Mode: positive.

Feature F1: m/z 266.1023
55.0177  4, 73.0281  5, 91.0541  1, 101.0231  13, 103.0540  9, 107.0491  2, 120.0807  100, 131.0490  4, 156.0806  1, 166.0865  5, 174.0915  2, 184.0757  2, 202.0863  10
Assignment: [M+H]+ of C13H15NO5; best candidate, uncertain: N-succinyl-phenylalanine, O=C(O)CCC(=O)NC(Cc1ccccc1)C(=O)O. Class: Carboxylic acids and derivatives. Estimated probability 0.69. Retention time: 4.2 min.
Structure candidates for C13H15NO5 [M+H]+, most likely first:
N-succinyl-phenylalanine, O=C(O)CCC(=O)NC(Cc1ccccc1)C(=O)O, p=69%
none of these, p=31%
Peak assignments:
m/z 55.0177 C3H3O+
m/z 73.0281 C3H5O2+ loss of C10H11NO3
m/z 101.0231 C4H5O3+ loss of C9H11NO2
m/z 103.0540 C8H7+ loss of C5H9NO5
m/z 120.0807 C8H10N+ loss of C5H6O5
m/z 166.0865 C9H12NO2+ loss of C4H4O3
m/z 202.0863 C12H12NO2+ loss of CH2O2 + H2O

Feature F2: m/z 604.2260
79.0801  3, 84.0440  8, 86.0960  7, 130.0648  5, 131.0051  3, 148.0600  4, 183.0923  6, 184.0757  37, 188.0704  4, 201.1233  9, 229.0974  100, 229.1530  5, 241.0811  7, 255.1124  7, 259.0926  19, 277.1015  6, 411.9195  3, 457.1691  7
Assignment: Fragments with one fitting formula: 130.0648 C9H8N+, 86.0960 C5H12N+, 84.0440 C4H6NO+. Retention time: 4.0 min.

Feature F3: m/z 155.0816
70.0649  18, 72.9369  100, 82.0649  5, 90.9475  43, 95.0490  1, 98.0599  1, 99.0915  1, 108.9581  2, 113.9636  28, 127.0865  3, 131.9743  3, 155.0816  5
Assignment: Tentative composition C7H11N2O2+. Much of the strong signal is not assigned to this ion. Retention time: 4.6 min.

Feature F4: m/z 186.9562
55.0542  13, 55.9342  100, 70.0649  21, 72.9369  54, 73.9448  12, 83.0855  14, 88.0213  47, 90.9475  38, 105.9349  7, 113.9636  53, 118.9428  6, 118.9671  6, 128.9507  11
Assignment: Reads as inorganic or metal-containing ion. Estimated probability 0.80. Retention time: 4.4 min.

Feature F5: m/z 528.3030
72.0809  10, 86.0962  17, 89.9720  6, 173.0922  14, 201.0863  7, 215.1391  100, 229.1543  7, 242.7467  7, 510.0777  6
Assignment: Tentative composition C24H42N5O8+. Estimated probability 0.63. Retention time: 4.0 min.
Structure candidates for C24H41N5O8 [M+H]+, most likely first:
CCC(C)C(NC(=O)C(CCC(=O)O)NC(=O)C(C)N)C(=O)N1CCCC1C(=O)NC(C(=O)O)C(C)C (in silico), p=12%
none of these, p=88%
Peak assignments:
m/z 72.0809 C4H10N+
m/z 86.0962 C5H12N+
m/z 173.0922 C7H13N2O3+
m/z 201.0863 C8H13N2O4+
m/z 215.1391 C10H19N2O3+
m/z 229.1543 C11H21N2O3+

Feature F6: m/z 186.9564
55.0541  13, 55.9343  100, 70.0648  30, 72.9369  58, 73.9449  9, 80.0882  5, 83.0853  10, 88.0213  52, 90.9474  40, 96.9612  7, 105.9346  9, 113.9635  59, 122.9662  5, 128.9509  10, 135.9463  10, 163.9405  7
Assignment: Reads as inorganic or metal-containing ion. Estimated probability 0.80. Retention time: 4.0 min.

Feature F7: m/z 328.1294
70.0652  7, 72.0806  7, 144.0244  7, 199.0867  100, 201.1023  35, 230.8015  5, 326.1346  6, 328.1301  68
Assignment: Tentative composition C17H18N3O4+. Estimated probability 0.90. Retention time: 4.3 min.
Peak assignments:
m/z 70.0652 C4H8N+
m/z 72.0806 C4H10N+
m/z 199.0867 C12H11N2O+ loss of C5H7NO3
m/z 201.1023 C12H13N2O+ loss of C5H5NO3
m/z 328.1301 C17H18N3O4+ (precursor)

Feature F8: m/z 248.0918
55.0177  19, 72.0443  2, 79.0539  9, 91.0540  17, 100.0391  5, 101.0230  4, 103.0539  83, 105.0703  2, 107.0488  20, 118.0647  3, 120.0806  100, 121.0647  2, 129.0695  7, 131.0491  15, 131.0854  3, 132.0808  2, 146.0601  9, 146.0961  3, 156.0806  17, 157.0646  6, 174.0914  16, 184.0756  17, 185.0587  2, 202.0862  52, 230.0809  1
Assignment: [M+H-H2O]+ of C13H15NO5; best candidate, uncertain: N-succinyl-phenylalanine, O=C(O)CCC(=O)NC(Cc1ccccc1)C(=O)O. Estimated probability 0.53. Retention time: 4.2 min.
Structure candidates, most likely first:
N-succinyl-phenylalanine, O=C(O)CCC(=O)NC(Cc1ccccc1)C(=O)O as [M+H-H2O]+, p=53%
2-(2,5-dioxopyrrolidin-1-yl)-3-phenylpropanoic acid, O=C(O)C(Cc1ccccc1)N1C(=O)CCC1=O as [M+H]+, p=10%
none of these, p=37%
Peak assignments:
m/z 55.0177 C3H3O+ loss of C10H11NO3
m/z 79.0539 C6H7+ loss of C7H7NO4
m/z 91.0540 C7H7+ loss of C6H7NO4
m/z 100.0391 C4H6NO2+ loss of C9H8O2
m/z 103.0539 C8H7+ loss of C5H7NO4
m/z 107.0488 C7H7O+ loss of C6H7NO3
m/z 120.0806 C8H10N+ loss of C5H4O4
m/z 129.0695 C10H9+ loss of C3H5NO4
m/z 131.0491 C9H7O+ loss of C4H7NO3
m/z 146.0601 C9H8NO+ loss of C4H6O3
m/z 156.0806 C11H10N+ loss of C2H4O4
m/z 157.0646 C11H9O+ loss of C2H5NO3
m/z 174.0914 C11H12NO+ loss of C2H2O3
m/z 184.0756 C12H10NO+ loss of CH2O2 + H2O
m/z 202.0862 C12H12NO2+ loss of CH2O2

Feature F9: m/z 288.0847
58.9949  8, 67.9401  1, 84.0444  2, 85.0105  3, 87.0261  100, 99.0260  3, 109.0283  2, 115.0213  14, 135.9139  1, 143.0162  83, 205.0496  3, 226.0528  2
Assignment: Composition C13H15NNaO5+; not identified further. A better scan would help confirm this. Much of the strong signal is not assigned to this ion. Retention time: 4.2 min.

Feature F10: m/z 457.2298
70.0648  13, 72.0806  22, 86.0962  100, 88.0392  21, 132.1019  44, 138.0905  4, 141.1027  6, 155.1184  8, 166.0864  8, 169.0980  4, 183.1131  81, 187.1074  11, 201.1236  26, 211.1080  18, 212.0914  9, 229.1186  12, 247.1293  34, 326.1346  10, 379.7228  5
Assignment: Tentative composition C20H33N4O8+. Estimated probability 0.84. Retention time: 4.4 min.
Peak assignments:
m/z 70.0648 C4H8N+
m/z 72.0806 C4H10N+
m/z 86.0962 C5H12N+
m/z 88.0392 C3H6NO2+
m/z 132.1019 C6H14NO2+
m/z 138.0905 C8H12NO+
m/z 141.1027 C7H13N2O+
m/z 155.1184 C8H15N2O+
m/z 166.0864 C9H12NO2+
m/z 183.1131 C9H15N2O2+
m/z 187.1074 C8H15N2O3+
m/z 201.1236 C9H17N2O3+
m/z 211.1080 C10H15N2O3+
m/z 212.0914 C10H14NO4+
m/z 229.1186 C10H17N2O4+
m/z 247.1293 C10H19N2O5+
m/z 326.1346 C14H20N3O6+ loss of C6H13NO2

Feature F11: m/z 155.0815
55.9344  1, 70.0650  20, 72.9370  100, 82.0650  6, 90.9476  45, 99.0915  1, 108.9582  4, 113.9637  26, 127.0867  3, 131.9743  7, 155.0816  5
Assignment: Tentative composition C7H11N2O2+. Possibly formed in the source. Much of the strong signal is not assigned to this ion. Retention time: 4.0 min.

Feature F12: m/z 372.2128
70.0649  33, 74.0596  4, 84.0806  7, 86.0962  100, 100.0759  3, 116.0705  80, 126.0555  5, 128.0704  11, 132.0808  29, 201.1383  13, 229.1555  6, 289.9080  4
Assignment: C17H30N3O6+; most likely C17H29N3O6 as [M+H]+. No structure assigned. Class: Carboxylic acids and derivatives. Estimated probability 0.88. Retention time: 4.0 min.
Peak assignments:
m/z 70.0649 C4H8N+
m/z 74.0596 C3H8NO+
m/z 84.0806 C5H10N+
m/z 86.0962 C5H12N+
m/z 116.0705 C5H10NO2+
m/z 126.0555 C6H8NO2+
m/z 128.0704 C6H10NO2+
m/z 132.0808 C9H10N+
m/z 201.1383 C13H17N2+ loss of C4H13NO6

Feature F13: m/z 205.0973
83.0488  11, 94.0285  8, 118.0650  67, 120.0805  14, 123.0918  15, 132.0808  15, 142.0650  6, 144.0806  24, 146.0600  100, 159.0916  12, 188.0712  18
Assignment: C11H13N2O2+; most likely C11H12N2O2 as [M+H]+. No structure assigned. Class: Indoles and derivatives. Estimated probability 0.92. Retention time: 4.5 min.
Structure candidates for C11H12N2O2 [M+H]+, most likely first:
Tryptophan, NC(Cc1c[nH]c2ccccc12)C(=O)O, p=30%
none of these, p=70%
Peak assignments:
m/z 83.0488 C5H7O+ loss of C6H6N2O
m/z 94.0285 C5H4NO+ loss of C6H9NO
m/z 118.0650 C8H8N+ loss of C3H5NO2
m/z 120.0805 C8H10N+ loss of C3H3NO2
m/z 123.0918 C7H11N2+ loss of C4H2O2
m/z 132.0808 C9H10N+ loss of C2H3NO2
m/z 142.0650 C10H8N+ loss of CH5NO2
m/z 144.0806 C10H10N+ loss of CH3NO2
m/z 146.0600 C9H8NO+ loss of C2H5NO
m/z 159.0916 C10H11N2+ loss of CH2O2
m/z 188.0712 C11H10NO2+ loss of NH3

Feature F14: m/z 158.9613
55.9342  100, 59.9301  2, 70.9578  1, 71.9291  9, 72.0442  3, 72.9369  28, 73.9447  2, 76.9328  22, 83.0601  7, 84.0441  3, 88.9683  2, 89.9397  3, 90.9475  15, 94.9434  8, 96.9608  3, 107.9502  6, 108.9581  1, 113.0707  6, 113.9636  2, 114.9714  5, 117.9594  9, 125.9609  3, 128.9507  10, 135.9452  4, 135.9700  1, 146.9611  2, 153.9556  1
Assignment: Reads as inorganic or metal-containing ion. Estimated probability 0.80. Retention time: 4.5 min.

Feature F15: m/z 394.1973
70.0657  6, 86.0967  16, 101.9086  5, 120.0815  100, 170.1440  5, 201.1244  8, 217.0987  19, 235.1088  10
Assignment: C19H28N3O6+; most likely C19H27N3O6 as [M+H]+. No structure assigned. Class: Polypeptides. A better scan would help confirm this. Estimated probability 0.93. Retention time: 4.4 min.
Structure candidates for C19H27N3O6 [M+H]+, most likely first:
Asp-Phe-Leu, CC(C)CC(NC(=O)C(Cc1ccccc1)NC(=O)C(N)CC(=O)O)C(=O)O, p=30%
Asp-Phe-Ile, CCC(C)C(NC(=O)C(Cc1ccccc1)NC(=O)C(N)CC(=O)O)C(=O)O, p=16%
none of these, p=54%
Peak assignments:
m/z 70.0657 C4H8N+
m/z 86.0967 C5H12N+
m/z 120.0815 C8H10N+

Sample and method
Sample origin: Amycolatopsis japonicum
Instrument: Orbitrap ID-X
Preparation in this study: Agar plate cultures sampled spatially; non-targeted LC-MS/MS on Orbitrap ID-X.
Genotype: EDDS gene deletion mutant
Setting: agar plate
Dataset: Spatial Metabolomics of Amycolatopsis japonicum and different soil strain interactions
Tags: Amycolatopsis japonicum, Soil bacteria, Metabolic interaction
